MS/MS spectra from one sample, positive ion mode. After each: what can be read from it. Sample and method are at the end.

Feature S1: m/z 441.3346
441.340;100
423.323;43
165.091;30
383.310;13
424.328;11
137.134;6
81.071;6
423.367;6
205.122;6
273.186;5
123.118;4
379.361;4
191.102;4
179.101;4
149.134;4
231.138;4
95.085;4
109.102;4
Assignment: Tentative composition C29H45O3+. The call may need more than this one scan. Observed at 248 s.

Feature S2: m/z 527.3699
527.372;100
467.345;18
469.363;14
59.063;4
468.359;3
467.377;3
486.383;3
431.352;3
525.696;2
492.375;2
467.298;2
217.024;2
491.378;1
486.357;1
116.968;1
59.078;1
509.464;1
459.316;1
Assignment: Tentative composition C31H52NaO5+. This ion alone may not settle the call. Observed at 272 s.

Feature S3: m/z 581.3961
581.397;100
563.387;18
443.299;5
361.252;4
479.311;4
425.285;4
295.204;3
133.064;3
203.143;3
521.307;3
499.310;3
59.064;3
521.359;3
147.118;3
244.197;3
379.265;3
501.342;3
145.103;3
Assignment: Neutral losses: H2O to 563.387. Observed at 253 s.

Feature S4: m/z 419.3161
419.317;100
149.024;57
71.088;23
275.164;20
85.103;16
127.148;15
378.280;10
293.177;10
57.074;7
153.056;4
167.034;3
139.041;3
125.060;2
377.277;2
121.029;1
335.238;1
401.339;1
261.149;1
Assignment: [M+H]+ of C26H42O4; probably Diisononyl phthalate, CC(C)CCCCCCOC(=O)c1ccccc1C(=O)OCCCCCCC(C)C or a near isomer. Observed at 252 s.
Assigned peaks: 127.148: C9H19+; 149.024: C8H5O3+; 153.056: C8H9O3+; 167.034: C8H7O4+; 275.164: C17H23O3+; 293.177: C17H25O4+; 378.280: C23H38O4+•; 419.317: C26H43O4+ (precursor)
Candidates for C26H42O4 [M+H]+, with the chance of each: Diisononyl phthalate, CC(C)CCCCCCOC(=O)c1ccccc1C(=O)OCCCCCCC(C)C: 41%; Bis(3,5,5-trimethylhexyl) phthalate, CC(CCOC(=O)c1ccccc1C(=O)OCCC(C)CC(C)(C)C)CC(C)(C)C: 8%; not listed: 51%

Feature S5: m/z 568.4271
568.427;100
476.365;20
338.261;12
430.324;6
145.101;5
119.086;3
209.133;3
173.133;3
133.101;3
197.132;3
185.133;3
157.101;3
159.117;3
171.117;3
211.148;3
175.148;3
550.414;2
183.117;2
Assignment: Low-mass fragments fit 173.133 C13H17+, 171.117 C13H15+, 159.117 C12H15+, 157.101 C12H13+, 145.101 C11H13+, 133.101 C10H13+, 119.086 C9H11+. Ranked ion formulas (unconfirmed): C36H59NO2P+ (score 0.23, explains 96%). Observed at 272 s.

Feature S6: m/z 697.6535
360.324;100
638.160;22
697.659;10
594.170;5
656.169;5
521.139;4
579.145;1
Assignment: Tentative composition C44H86N2NaO2+. This ion alone may not settle the call. Observed at 267 s.
Assigned peaks: 360.324: C22H43NNaO+; 697.659: C44H86N2NaO2+ (precursor)

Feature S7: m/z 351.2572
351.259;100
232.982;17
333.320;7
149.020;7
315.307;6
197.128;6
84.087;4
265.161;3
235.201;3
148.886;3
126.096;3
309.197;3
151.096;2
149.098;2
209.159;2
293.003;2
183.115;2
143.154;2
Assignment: Low-mass fragments fit 143.154 C8H19N2+. Observed at 250 s.

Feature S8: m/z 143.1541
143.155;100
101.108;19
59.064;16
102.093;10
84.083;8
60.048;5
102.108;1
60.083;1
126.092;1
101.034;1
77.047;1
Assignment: Tentative composition C8H19N2+. The call may need more than this one scan. Observed at 258 s.

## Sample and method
Sample origin: Homo sapiens
Study design: Lipidomics of subcutaneous white adipose tissue biopsies from patients carrying different hormone-sensitive lipase (HSL) variants. The design compares wild type, heterozygous and knockout HSL carriers.
Method: QTOF positive mode
Material: white subcutaneous adipose tissue
Title: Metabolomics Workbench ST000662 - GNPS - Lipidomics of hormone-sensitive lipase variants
